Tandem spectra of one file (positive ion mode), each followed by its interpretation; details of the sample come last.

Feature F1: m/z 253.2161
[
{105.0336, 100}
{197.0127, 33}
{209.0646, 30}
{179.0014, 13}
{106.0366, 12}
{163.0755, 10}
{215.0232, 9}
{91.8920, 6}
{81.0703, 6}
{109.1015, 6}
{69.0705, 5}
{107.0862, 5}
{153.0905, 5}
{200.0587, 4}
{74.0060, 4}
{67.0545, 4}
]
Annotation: Composition C16H29O2+; not identified further. A better scan would help confirm this. Retention 331 s.

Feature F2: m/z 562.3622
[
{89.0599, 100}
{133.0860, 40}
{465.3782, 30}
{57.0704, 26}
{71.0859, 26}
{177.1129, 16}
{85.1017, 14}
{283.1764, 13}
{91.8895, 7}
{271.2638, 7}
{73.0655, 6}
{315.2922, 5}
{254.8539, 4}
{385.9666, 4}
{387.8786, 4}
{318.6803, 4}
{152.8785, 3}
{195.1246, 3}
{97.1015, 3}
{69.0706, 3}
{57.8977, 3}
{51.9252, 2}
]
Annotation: C25H56NO10S+; most likely C25H52O10S as [M+NH4]+. No structure assigned. Class: Organic sulfuric acids and derivatives. Estimated probability 0.88. Retention 335 s.
Peak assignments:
  m/z 57.0704 C4H9+
  m/z 71.0859 C5H11+
  m/z 73.0655 C4H9O+
  m/z 85.1017 C6H13+
  m/z 89.0599 C4H9O2+
  m/z 133.0860 C6H13O3+
  m/z 177.1129 C8H17O4+
  m/z 271.2638 C17H35O2+
  m/z 283.1764 C12H27O7+
  m/z 465.3782 C25H53O7+ loss of H3NO3S
Possible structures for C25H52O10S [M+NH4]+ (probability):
  CCCCCCCCCCCCCOCCOCCOCCOCCOCCOCCOS(=O)(=O)O (47%)
  not listed (53%)

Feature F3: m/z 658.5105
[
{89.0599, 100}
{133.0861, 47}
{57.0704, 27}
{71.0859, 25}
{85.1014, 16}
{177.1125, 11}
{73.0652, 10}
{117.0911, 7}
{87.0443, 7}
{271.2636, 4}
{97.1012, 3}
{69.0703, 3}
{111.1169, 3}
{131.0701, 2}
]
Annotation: Tentatively C13-Alcohol-10-ethoxylate, CCCCCCCCCCCCCOCCOCCOCCOCCOCCOCCOCCOCCOCCOCCO or a related isomer (C33H68O11, [M+NH4]+). Class: Organooxygen compounds. Estimated probability 0.53. Retention 337 s.
Peak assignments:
  m/z 57.0704 C4H9+
  m/z 71.0859 C5H11+
  m/z 73.0652 C4H9O+
  m/z 85.1014 C6H13+
  m/z 87.0443 C4H7O2+
  m/z 89.0599 C4H9O2+
  m/z 117.0911 C6H13O2+
  m/z 133.0861 C6H13O3+
  m/z 177.1125 C8H17O4+
  m/z 271.2636 C17H35O2+
Possible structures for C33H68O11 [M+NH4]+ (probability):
  C13-Alcohol-10-ethoxylate, CCCCCCCCCCCCCOCCOCCOCCOCCOCCOCCOCCOCCOCCOCCO (38%)
  CC(C)CCCCCCCCCCOCCOCCOCCOCCOCCOCCOCCOCCOCCOCCO (4%)
  not listed (58%)

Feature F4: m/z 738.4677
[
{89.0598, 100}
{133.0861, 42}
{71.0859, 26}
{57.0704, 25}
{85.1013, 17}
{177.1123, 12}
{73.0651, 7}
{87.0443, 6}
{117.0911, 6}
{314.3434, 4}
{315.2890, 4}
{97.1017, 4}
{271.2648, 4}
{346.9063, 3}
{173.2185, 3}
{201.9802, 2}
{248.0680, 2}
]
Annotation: Low-mass fragments fit 133.0861 C6H13O3+, 117.0911 C6H13O2+, 89.0598 C4H9O2+, 87.0443 C4H7O2+, 85.1013 C6H13+, 73.0651 C4H9O+, 71.0859 C5H11+, 57.0704 C4H9+. Commonly read as 133.0861 (polyethylene glycol unit), 89.0598 (polyethylene glycol unit), though other structures fit. Retention 336 s.

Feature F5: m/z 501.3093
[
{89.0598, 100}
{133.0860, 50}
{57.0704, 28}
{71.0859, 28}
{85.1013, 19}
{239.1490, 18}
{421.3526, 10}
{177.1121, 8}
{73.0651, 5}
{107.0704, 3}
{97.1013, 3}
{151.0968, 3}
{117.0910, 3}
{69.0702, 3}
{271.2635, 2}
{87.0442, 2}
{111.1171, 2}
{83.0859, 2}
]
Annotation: Tentatively CCCCCCCCCCCCCOCCOCCOCCOCCOCCOS(=O)(=O)O or a related isomer (C23H48O9S, [M+H]+). Class: Organic sulfuric acids and derivatives. Estimated probability 0.64. Retention 329 s.
Peak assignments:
  m/z 57.0704 C4H9+
  m/z 71.0859 C5H11+
  m/z 73.0651 C4H9O+
  m/z 85.1013 C6H13+
  m/z 89.0598 C4H9O2+
  m/z 133.0860 C6H13O3+
  m/z 177.1121 C8H17O4+
  m/z 239.1490 C10H23O6+
  m/z 421.3526 C23H49O6+ loss of SO3
Possible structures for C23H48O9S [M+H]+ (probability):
  CCCCCCCCCCCCCOCCOCCOCCOCCOCCOS(=O)(=O)O (64%)
  not listed (36%)

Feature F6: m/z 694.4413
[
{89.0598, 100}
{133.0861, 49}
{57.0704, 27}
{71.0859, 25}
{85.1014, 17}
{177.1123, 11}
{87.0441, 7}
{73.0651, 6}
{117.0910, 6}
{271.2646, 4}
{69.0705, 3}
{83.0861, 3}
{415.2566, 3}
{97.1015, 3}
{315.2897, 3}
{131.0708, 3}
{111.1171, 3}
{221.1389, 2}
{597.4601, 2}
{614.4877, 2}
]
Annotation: Tentatively CCCCCCCCCCCCCOCCOCCOCCOCCOCCOCCOCCOCCOCCOS(=O)(=O)O or a related isomer (C31H64O13S, [M+NH4]+). Class: Organic sulfuric acids and derivatives. Estimated probability 0.53. Retention 335 s.
Peak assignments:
  m/z 57.0704 C4H9+
  m/z 71.0859 C5H11+
  m/z 73.0651 C4H9O+
  m/z 85.1014 C6H13+
  m/z 87.0441 C4H7O2+
  m/z 89.0598 C4H9O2+
  m/z 117.0910 C6H13O2+
  m/z 133.0861 C6H13O3+
  m/z 177.1123 C8H17O4+
Possible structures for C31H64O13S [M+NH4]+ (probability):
  CCCCCCCCCCCCCOCCOCCOCCOCCOCCOCCOCCOCCOCCOS(=O)(=O)O (53%)
  not listed (47%)

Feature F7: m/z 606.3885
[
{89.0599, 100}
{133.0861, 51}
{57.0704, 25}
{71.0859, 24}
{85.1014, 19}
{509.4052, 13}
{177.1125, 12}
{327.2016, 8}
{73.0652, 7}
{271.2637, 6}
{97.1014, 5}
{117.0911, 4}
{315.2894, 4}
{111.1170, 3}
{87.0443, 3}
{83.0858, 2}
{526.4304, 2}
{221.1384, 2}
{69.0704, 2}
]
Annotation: Tentatively CCCCCCCCCCCCCOCCOCCOCCOCCOCCOCCOCCOS(=O)(=O)O or a related isomer (C27H56O11S, [M+NH4]+). Class: Organic sulfuric acids and derivatives. Estimated probability 0.64. Retention 334 s.
Peak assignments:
  m/z 57.0704 C4H9+
  m/z 71.0859 C5H11+
  m/z 73.0652 C4H9O+
  m/z 85.1014 C6H13+
  m/z 89.0599 C4H9O2+
  m/z 97.1014 C7H13+
  m/z 117.0911 C6H13O2+
  m/z 133.0861 C6H13O3+
  m/z 177.1125 C8H17O4+
  m/z 271.2637 C17H35O2+
  m/z 327.2016 C14H31O8+
  m/z 509.4052 C27H57O8+ loss of H3NO3S
Possible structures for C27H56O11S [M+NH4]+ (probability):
  CCCCCCCCCCCCCOCCOCCOCCOCCOCCOCCOCCOS(=O)(=O)O (64%)
  not listed (36%)

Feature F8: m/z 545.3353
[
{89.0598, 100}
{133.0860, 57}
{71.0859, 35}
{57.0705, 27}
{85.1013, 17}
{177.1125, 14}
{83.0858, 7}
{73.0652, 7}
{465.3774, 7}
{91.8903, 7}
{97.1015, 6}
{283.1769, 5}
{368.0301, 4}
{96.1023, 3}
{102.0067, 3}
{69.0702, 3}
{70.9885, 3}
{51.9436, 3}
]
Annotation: Ion formula probably C25H53O10S+. Another ion of the same compound would help confirm this. Estimated probability 0.87. Retention 332 s.
Peak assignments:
  m/z 57.0705 C4H9+
  m/z 71.0859 C5H11+
  m/z 73.0652 C4H9O+
  m/z 83.0858 C6H11+
  m/z 85.1013 C6H13+
  m/z 89.0598 C4H9O2+
  m/z 97.1015 C7H13+
  m/z 133.0860 C6H13O3+
  m/z 177.1125 C8H17O4+

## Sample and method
Organism or sample type: Homo sapiens
Mass spectrometer: Q Exactive
Material: skin swab
Data set: Pharm vs Control Skin study
